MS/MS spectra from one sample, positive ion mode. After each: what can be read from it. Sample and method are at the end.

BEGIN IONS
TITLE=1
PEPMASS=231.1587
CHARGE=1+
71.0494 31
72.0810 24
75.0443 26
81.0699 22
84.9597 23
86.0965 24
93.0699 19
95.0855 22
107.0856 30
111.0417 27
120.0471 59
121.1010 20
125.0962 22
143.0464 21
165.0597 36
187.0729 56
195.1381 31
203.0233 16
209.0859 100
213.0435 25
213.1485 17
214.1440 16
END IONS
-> Neutral losses: H2O to 213.1485, 2 H2O to 195.1381. Small ions: 125.0962 C8H13O+, 95.0855 C7H11+, 86.0965 C5H12N+, 81.0699 C6H9+, 75.0443 C3H7O2+, 72.0810 C4H10N+, 71.0494 C4H7O+. No confident formula. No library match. RT 2.5 min.

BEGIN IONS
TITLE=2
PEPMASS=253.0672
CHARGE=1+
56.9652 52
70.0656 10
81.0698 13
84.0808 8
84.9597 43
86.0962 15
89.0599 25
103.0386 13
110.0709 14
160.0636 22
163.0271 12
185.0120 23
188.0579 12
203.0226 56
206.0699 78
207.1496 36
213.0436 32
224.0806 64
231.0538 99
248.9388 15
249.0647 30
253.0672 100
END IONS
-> Small ions: 103.0386 C4H7O3+, 89.0599 C4H9O2+, 81.0698 C6H9+. No confident formula. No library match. RT 2.6 min.

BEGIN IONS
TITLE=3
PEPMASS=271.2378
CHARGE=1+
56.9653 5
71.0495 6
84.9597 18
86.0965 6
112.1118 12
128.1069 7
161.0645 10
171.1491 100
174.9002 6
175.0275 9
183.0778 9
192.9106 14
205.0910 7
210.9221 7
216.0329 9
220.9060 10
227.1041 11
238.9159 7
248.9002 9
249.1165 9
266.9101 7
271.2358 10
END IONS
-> Likely formula C15H30N2O2 ([M+H]+, ion C15H31N2O2+). RT 2.7 min.
Peak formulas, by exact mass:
- 71.0495 C4H7O+
- 86.0965 C5H12N+ loss of C10H19NO2
- 112.1118 C7H14N+ loss of C8H17NO2
- 128.1069 C7H14NO+ loss of C8H17NO
- 171.1491 C9H19N2O+ loss of C6H12O
- 271.2358 C15H31N2O2+ (precursor)

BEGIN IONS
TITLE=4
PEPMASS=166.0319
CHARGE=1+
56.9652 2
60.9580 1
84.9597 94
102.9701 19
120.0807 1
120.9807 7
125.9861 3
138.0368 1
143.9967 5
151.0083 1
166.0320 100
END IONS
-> Likely inorganic or metal-containing ion. RT 2.7 min.

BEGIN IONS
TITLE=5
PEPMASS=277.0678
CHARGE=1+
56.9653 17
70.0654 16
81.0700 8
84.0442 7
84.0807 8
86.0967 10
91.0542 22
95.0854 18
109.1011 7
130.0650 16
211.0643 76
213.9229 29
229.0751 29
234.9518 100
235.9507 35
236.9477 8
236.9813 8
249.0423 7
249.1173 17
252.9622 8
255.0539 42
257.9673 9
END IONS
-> Small ions: 130.0650 C9H8N+, 109.1011 C8H13+, 95.0854 C7H11+, 91.0542 C7H7+, 84.0807 C5H10N+, 84.0442 C4H6NO+, 81.0700 C6H9+, 70.0654 C4H8N+. No confident formula. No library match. RT 2.9 min.

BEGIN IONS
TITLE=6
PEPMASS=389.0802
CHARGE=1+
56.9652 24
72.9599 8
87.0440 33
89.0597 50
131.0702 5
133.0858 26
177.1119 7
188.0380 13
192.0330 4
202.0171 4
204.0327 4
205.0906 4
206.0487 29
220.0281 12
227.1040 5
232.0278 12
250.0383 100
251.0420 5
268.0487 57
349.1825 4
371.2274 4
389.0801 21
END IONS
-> Small ions: 131.0702 C6H11O3+, 89.0597 C4H9O2+, 87.0440 C4H7O2+. Candidate ion formulas, none certain: C18H17N2O6S+ (82% of fragment height). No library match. RT 3.1 min.

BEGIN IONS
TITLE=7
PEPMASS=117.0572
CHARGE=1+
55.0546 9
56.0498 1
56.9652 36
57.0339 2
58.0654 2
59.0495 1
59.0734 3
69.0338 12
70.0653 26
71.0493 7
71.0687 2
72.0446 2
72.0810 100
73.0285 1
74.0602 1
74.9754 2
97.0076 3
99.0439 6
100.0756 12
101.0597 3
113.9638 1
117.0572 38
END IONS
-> Small ions: 55.0546 C4H7+. No confident formula. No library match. RT 3.1 min.

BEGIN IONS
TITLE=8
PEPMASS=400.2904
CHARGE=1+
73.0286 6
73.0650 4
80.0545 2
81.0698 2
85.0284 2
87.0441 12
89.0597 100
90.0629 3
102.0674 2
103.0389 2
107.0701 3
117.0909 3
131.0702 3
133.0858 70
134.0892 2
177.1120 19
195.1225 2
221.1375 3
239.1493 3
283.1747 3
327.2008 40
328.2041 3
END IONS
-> Tentatively CC(C)(C)OCCOCCOCCOCCOCCOCCOCCO (C18H38O8, [M+NH4]+). Class: Organooxygen compounds. RT 3.5 min.
Peak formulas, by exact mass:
- 73.0286 C3H5O2+
- 87.0441 C4H7O2+
- 89.0597 C4H9O2+
- 177.1120 C8H17O4+
- 327.2008 C14H31O8+ loss of C4H11N
Structure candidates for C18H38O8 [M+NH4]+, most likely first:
- CC(C)(C)OCCOCCOCCOCCOCCOCCOCCO (62%)
- CCC(C)OCCOCCOCCOCCOCCOCCOCCO (5%)
- other (33%)

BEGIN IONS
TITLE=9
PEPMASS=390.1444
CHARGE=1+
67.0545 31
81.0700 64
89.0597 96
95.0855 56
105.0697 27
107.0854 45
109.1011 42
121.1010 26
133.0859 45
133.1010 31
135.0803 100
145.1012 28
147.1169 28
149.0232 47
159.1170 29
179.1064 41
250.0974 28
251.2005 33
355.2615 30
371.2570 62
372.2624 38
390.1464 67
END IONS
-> Small ions: 159.1170 C12H15+, 147.1169 C11H15+, 145.1012 C11H13+, 135.0803 C9H11O+, 109.1011 C8H13+, 107.0854 C8H11+, 105.0697 C8H9+, 95.0855 C7H11+, 89.0597 C4H9O2+, 81.0700 C6H9+, 67.0545 C5H7+. No confident formula. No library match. RT 4.2 min.

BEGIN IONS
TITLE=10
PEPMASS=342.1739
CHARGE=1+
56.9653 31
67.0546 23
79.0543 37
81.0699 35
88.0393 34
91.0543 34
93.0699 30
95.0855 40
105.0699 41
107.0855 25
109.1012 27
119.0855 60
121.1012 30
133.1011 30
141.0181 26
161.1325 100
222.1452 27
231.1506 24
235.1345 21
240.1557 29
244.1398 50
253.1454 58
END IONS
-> Likely formula C17H27NO4S ([M+H]+, ion C17H28NO4S+). This scan alone may not settle the call. RT 4.5 min.
Peak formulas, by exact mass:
- 67.0546 C5H7+
- 79.0543 C6H7+
- 81.0699 C6H9+
- 88.0393 C3H6NO2+
- 91.0543 C7H7+
- 93.0699 C7H9+
- 95.0855 C7H11+
- 105.0699 C8H9+
- 107.0855 C8H11+
- 109.1012 C8H13+
- 119.0855 C9H11+
- 141.0181 C6H5O4+
- 161.1325 C12H17+ loss of C5H11NO4S
- 235.1345 C17H17N+•
- 253.1454 C17H19NO+•

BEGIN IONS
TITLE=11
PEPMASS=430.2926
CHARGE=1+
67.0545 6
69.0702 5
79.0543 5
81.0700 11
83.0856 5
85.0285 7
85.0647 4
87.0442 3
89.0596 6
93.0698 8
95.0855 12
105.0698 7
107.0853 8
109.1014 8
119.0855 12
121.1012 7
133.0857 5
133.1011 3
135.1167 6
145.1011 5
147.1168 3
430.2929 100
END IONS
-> Best ion formula, uncertain: C26H40NO4+. This scan alone may not settle the call. RT 4.5 min.
Peak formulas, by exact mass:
- 67.0545 C5H7+
- 69.0702 C5H9+
- 79.0543 C6H7+
- 81.0700 C6H9+
- 83.0856 C6H11+
- 85.0285 C4H5O2+
- 85.0647 C5H9O+
- 87.0442 C4H7O2+
- 93.0698 C7H9+
- 95.0855 C7H11+
- 105.0698 C8H9+
- 107.0853 C8H11+
- 109.1014 C8H13+
- 119.0855 C9H11+
- 135.1167 C10H15+
- 145.1011 C11H13+
- 147.1168 C11H15+
- 430.2929 C26H40NO4+ (precursor)

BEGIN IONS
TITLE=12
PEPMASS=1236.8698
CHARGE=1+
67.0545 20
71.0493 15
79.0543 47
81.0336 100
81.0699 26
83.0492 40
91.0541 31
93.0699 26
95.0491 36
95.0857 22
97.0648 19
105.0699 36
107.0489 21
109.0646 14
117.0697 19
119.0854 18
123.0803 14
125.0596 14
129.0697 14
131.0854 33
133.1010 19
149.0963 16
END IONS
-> Small ions: 149.0963 C10H13O+, 131.0854 C10H11+, 129.0697 C10H9+, 125.0596 C7H9O2+, 123.0803 C8H11O+, 119.0854 C9H11+, 117.0697 C9H9+, 109.0646 C7H9O+, 107.0489 C7H7O+, 105.0699 C8H9+, 97.0648 C6H9O+, 95.0857 C7H11+, 95.0491 C6H7O+, 93.0699 C7H9+, 91.0541 C7H7+, 83.0492 C5H7O+, 81.0699 C6H9+, 81.0336 C5H5O+, 79.0543 C6H7+, 71.0493 C4H7O+, 67.0545 C5H7+. No confident formula. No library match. RT 4.6 min.

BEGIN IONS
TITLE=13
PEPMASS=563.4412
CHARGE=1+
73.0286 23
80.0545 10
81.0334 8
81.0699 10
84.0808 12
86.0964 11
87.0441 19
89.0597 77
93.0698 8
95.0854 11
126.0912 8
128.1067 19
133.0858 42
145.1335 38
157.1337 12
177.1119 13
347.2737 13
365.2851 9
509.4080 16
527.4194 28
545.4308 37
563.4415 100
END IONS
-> Likely formula C33H58N2O5 ([M+H]+, ion C33H59N2O5+). Class: Steroids and steroid derivatives. RT 4.7 min.
Peak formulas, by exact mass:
- 73.0286 C3H5O2+
- 81.0334 C5H5O+
- 81.0699 C6H9+
- 84.0808 C5H10N+
- 86.0964 C5H12N+
- 87.0441 C4H7O2+
- 93.0698 C7H9+
- 95.0854 C7H11+
- 126.0912 C7H12NO+
- 128.1067 C7H14NO+
- 145.1335 C7H17N2O+
- 157.1337 C8H17N2O+
- 527.4194 C33H55N2O3+ loss of 2 H2O
- 545.4308 C33H57N2O4+ loss of H2O
- 563.4415 C33H59N2O5+ (precursor)

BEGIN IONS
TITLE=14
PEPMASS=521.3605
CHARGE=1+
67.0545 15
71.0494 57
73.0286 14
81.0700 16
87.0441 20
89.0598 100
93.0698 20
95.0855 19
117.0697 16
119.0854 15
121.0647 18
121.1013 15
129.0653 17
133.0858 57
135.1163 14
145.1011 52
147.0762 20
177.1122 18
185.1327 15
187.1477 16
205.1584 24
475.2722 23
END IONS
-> Candidate ion formulas, none certain: C26H53N2O6S+ (95% of fragment height). The first would be C26H49NO6S as [M+NH4]+. Under C26H53N2O6S+: fragment formulas: 205.1584 C14H21O+, 187.1477 C14H19+, 185.1327 C14H17+, 147.0762 C5H11N2O3+, 145.1011 C11H13+, 135.1163 C10H15+, 129.0653 C5H9N2O2+, 121.0647 C8H9O+, 119.0854 C9H11+, 117.0697 C9H9+, 95.0855 C7H11+, 93.0698 C7H9+, 87.0441 C4H7O2+, 81.0700 C6H9+, 73.0286 C3H5O2+, 71.0494 C4H7O+, 67.0545 C5H7+. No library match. RT 4.7 min.

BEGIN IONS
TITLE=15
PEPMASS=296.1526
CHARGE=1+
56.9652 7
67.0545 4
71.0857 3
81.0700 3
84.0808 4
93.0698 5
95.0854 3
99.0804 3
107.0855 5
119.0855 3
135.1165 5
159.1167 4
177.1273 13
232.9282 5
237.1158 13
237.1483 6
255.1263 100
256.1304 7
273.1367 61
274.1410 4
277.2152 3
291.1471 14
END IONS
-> Small ions: 135.1165 C10H15+, 93.0698 C7H9+. No confident formula. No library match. RT 4.8 min.

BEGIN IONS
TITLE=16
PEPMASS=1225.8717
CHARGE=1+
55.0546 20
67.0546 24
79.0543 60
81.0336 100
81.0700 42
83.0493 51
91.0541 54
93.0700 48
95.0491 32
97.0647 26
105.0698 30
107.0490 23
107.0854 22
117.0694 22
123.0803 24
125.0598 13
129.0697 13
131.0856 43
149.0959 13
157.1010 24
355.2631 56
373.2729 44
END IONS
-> Small ions: 157.1010 C12H13+, 149.0959 C10H13O+, 131.0856 C10H11+, 129.0697 C10H9+, 125.0598 C7H9O2+, 123.0803 C8H11O+, 117.0694 C9H9+, 107.0854 C8H11+, 107.0490 C7H7O+, 105.0698 C8H9+, 97.0647 C6H9O+, 95.0491 C6H7O+, 93.0700 C7H9+, 91.0541 C7H7+, 83.0493 C5H7O+, 81.0700 C6H9+, 81.0336 C5H5O+, 79.0543 C6H7+, 67.0546 C5H7+, 55.0546 C4H7+. No confident formula. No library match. RT 4.9 min.

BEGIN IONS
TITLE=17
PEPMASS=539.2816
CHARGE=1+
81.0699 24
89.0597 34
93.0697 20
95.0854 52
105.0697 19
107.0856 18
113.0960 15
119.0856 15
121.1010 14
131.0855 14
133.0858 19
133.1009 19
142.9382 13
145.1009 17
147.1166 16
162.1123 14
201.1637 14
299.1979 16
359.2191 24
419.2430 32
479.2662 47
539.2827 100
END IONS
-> Likely formula C26H44O10 ([M+Na]+, ion C26H44NaO10+). RT 5.0 min.
Peak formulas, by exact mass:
- 81.0699 C6H9+
- 89.0597 C4H9O2+
- 93.0697 C7H9+
- 95.0854 C7H11+
- 105.0697 C8H9+
- 107.0856 C8H11+
- 113.0960 C7H13O+
- 119.0856 C9H11+
- 131.0855 C10H11+
- 145.1009 C11H13+
- 147.1166 C11H15+
- 201.1637 C15H21+
- 299.1979 C18H28NaO2+
- 359.2191 C20H32NaO4+ loss of C6H12O6
- 419.2430 C24H35O6+ loss of C2H9NaO4
- 539.2827 C26H44NaO10+ (precursor)

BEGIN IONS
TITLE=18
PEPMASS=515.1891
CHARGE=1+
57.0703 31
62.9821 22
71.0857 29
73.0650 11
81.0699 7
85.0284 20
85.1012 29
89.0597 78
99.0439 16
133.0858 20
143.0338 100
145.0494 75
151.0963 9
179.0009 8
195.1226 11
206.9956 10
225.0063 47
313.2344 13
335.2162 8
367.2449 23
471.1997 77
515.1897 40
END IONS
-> Neutral losses: CO2 to 471.1997. Small ions: 99.0439 C5H7O2+, 89.0597 C4H9O2+, 85.1012 C6H13+, 85.0284 C4H5O2+, 81.0699 C6H9+, 73.0650 C4H9O+, 71.0857 C5H11+, 57.0703 C4H9+. No confident formula. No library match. RT 5.1 min.

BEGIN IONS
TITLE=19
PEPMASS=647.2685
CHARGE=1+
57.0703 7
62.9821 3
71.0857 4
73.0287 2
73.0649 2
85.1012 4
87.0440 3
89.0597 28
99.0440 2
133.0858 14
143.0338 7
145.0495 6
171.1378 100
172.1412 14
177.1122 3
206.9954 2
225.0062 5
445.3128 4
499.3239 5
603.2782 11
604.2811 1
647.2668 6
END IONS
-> Neutral losses: CO2 to 603.2782. Small ions: 171.1378 C10H19O2+, 145.0495 C6H9O4+, 89.0597 C4H9O2+, 57.0703 C4H9+. Candidate ion formulas, none certain: C28H48NaO13S+ (90% of fragment height). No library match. RT 5.2 min.

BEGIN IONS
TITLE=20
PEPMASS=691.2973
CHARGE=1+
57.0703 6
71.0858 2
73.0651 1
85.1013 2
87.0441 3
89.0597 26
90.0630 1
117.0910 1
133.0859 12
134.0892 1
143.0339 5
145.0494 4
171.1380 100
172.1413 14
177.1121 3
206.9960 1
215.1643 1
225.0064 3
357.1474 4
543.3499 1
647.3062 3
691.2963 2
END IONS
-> Small ions: 171.1380 C10H19O2+, 89.0597 C4H9O2+, 57.0703 C4H9+. Candidate ion formulas, none certain: C35H47O14+ (82% of fragment height). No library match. RT 5.2 min.

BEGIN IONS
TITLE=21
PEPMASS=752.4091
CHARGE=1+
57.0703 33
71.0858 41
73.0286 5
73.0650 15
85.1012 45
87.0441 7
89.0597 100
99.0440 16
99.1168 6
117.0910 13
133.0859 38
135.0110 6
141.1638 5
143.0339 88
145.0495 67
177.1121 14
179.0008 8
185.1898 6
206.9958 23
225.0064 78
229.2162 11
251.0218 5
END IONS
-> Small ions: 143.0339 C6H7O4+, 141.1638 C10H21+, 117.0910 C6H13O2+, 99.1168 C7H15+, 99.0440 C5H7O2+, 89.0597 C4H9O2+, 87.0441 C4H7O2+, 85.1012 C6H13+, 73.0650 C4H9O+, 73.0286 C3H5O2+, 71.0858 C5H11+, 57.0703 C4H9+. No confident formula. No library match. RT 5.2 min.

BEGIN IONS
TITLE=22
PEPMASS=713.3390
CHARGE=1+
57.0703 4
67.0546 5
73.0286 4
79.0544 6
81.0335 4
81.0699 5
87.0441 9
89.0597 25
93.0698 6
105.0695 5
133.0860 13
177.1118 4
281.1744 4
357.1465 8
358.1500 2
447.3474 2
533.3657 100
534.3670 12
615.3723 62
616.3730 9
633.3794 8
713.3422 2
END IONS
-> Small ions: 93.0698 C7H9+, 89.0597 C4H9O2+, 87.0441 C4H7O2+, 79.0544 C6H7+. No confident formula. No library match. RT 5.2 min.

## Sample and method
Sample origin: Homo sapiens
Instrument: Q Exactive
Study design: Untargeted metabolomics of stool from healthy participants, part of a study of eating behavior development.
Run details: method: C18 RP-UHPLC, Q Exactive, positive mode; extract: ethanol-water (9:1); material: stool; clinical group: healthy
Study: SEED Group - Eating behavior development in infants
